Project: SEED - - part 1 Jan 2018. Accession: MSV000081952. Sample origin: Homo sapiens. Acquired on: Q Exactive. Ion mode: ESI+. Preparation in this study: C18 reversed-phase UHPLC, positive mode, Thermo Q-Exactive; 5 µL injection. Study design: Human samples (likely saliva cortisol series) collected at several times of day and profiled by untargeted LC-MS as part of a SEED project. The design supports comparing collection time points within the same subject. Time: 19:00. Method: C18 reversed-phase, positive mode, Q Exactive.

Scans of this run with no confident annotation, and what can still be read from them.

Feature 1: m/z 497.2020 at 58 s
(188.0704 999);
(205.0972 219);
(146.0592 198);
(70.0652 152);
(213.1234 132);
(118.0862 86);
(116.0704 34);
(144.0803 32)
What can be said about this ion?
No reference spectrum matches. Ranked ion formulas (unconfirmed): C25H29N4O7+ 0.12. Small ions: 118.0862 C5H12NO2+, 70.0652 C4H8N+. Commonly read as 70.0652 (proline immonium), though other structures fit.

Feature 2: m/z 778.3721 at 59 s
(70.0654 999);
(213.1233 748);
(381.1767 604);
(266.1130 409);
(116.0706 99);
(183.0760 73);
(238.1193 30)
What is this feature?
Best ion formula, uncertain: C34H52N9O12+. Another ion of the same compound would help confirm this.
Annotated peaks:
70.0654 C4H8N+
116.0706 C5H10NO2+
183.0760 C8H11N2O3+
213.1233 C10H17N2O3+
266.1130 C12H16N3O4+

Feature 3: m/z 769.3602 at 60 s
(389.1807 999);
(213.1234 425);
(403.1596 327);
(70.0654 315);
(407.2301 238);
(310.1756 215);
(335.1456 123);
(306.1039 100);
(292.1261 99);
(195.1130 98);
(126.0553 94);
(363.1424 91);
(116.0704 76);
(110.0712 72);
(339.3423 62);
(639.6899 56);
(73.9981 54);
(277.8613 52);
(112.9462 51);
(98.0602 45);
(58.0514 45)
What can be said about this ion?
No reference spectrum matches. Formula: undetermined. Small ions: 126.0553 C6H8NO2+, 116.0704 C5H10NO2+, 110.0712 C5H8N3+, 70.0654 C4H8N+. Commonly read as 70.0654 (proline immonium), though other structures fit.

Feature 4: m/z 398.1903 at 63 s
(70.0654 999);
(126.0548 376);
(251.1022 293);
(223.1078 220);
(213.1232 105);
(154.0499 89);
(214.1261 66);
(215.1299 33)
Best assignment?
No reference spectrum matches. Ranked ion formulas (unconfirmed): C18H28N3O7+ 0.10. Small ions: 154.0499 C7H8NO3+, 126.0548 C6H8NO2+, 70.0654 C4H8N+. Commonly read as 70.0654 (proline immonium), though other structures fit.

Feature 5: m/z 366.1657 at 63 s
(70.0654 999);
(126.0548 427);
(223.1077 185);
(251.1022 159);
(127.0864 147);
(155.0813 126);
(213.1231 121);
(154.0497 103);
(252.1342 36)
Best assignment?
C17H24N3O6+; most likely C17H23N3O6 as [M+H]+. No structure assigned.
Annotated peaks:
70.0654 C4H8N+
126.0548 C6H8NO2+
127.0864 C6H11N2O+
154.0497 C7H8NO3+
155.0813 C7H11N2O2+
213.1231 C10H17N2O3+ (C7H7NO3 lost)
223.1077 C11H15N2O3+ (C6H9NO3 lost)
251.1022 C12H15N2O4+ (C5H9NO2 lost)

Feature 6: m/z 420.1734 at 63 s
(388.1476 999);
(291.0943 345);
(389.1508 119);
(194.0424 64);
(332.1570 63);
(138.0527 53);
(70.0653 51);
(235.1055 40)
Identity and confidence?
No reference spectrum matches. Formula: undetermined. Losses from the precursor: CH4O to 388.1476. Small ions: 70.0653 C4H8N+.

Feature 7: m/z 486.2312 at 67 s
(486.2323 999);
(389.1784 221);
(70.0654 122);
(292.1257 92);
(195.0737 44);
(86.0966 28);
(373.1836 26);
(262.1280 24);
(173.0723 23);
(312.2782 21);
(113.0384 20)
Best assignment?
Best ion formula, uncertain: C22H33N5NaO6+.
Ranked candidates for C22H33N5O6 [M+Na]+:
O=C(O)CNC(=O)C1CCCN1C(=O)C1CCCN1C(=O)C1CCCN1C(=O)C1CCCN1: 17%
something else: 83%
Annotated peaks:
70.0654 C4H8N+
86.0966 C5H12N+
113.0384 C9H5+
195.0737 C7H12N2NaO3+
373.1836 C17H26N4NaO4+ (C5H7NO2 lost)
389.1784 C17H26N4NaO5+ (C5H7NO lost)
486.2323 C22H33N5NaO6+ precursor

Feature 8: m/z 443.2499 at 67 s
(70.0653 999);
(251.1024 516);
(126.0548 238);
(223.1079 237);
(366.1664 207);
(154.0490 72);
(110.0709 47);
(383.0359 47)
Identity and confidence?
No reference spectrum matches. Ranked ion formulas (unconfirmed): C20H35N4O7+ 0.20. Small ions: 126.0548 C6H8NO2+, 70.0653 C4H8N+. Commonly read as 70.0653 (proline immonium), though other structures fit.

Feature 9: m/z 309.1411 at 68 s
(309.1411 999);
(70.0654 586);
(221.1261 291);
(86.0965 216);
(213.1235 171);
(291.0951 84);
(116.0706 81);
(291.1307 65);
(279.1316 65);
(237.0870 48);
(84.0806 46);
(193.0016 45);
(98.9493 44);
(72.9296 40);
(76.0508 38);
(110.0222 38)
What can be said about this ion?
Best ion formula, uncertain: C13H22N2NaO5+. Class: Carboxylic acids and derivatives.
Annotated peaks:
70.0654 C4H8N+
84.0806 C5H10N+
86.0965 C5H12N+
116.0706 C5H10NO2+ (C8H12NNaO3 lost)
213.1235 C10H17N2O3+ (C3H5NaO2 lost)
221.1261 C10H18N2NaO2+ (C3H4O3 lost)
279.1316 C12H20N2NaO4+ (CH2O lost)
291.1307 C13H20N2NaO4+ (H2O lost)
309.1411 C13H22N2NaO5+ precursor

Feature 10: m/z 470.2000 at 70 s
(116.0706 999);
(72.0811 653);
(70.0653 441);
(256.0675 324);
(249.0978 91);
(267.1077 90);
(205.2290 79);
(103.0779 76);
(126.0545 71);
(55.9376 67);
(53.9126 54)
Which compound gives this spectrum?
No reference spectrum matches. Formula: undetermined. Small ions: 116.0706 C5H10NO2+, 72.0811 C4H10N+, 70.0653 C4H8N+. Commonly read as 70.0653 (proline immonium), though other structures fit.

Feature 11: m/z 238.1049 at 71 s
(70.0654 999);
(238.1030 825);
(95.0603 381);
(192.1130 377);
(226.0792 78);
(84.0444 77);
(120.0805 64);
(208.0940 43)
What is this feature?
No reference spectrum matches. Formula: undetermined. Small ions: 95.0603 C5H7N2+, 84.0444 C4H6NO+, 70.0654 C4H8N+. Commonly read as 70.0654 (proline immonium), though other structures fit.

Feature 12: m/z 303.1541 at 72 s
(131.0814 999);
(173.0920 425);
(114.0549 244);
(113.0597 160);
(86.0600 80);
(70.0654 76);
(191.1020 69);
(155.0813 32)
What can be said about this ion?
Tentatively CC(=O)NC(CCCN(O)C(=O)C=C(C)CCO)C(=O)O (C13H22N2O6, [M+H]+).
Ranked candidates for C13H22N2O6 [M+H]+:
CC(=O)NC(CCCN(O)C(=O)C=C(C)CCO)C(=O)O: 68%
something else: 32%
Annotated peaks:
70.0654 C4H8N+
86.0600 C4H8NO+
113.0597 C6H9O2+ (C7H14N2O4 lost)
114.0549 C5H8NO2+ (C8H15NO4 lost)
131.0814 C5H11N2O2+ (C8H12O4 lost)
173.0920 C7H13N2O3+ (C6H10O3 lost)
191.1020 C7H15N2O4+ (C6H8O2 lost)

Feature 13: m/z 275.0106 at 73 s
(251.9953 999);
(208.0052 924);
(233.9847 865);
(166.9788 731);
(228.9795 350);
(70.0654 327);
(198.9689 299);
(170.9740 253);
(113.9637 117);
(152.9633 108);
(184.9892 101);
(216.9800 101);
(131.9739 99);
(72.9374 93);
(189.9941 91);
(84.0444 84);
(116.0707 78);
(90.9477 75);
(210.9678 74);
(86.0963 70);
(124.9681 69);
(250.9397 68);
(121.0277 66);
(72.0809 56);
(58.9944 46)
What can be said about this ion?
Likely inorganic or metal-containing ion.

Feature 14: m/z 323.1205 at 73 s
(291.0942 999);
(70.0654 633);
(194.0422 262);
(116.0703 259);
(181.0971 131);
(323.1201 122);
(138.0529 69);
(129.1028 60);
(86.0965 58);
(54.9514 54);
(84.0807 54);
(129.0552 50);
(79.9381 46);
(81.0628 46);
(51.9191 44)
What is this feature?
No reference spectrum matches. Ranked ion formulas (unconfirmed): C13H20N2NaO6+ 0.18. Losses from the precursor: CH4O to 291.0942. Small ions: 129.1028 C6H13N2O+, 116.0703 C5H10NO2+, 86.0965 C5H12N+, 84.0807 C5H10N+, 70.0654 C4H8N+. Commonly read as 70.0654 (proline immonium), though other structures fit.

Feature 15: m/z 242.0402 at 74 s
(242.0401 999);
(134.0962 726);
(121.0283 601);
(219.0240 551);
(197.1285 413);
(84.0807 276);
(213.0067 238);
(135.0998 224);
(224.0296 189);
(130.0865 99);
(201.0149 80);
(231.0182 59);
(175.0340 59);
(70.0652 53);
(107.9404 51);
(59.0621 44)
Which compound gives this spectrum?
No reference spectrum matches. Formula: undetermined. Losses from the precursor: H2O to 224.0296.
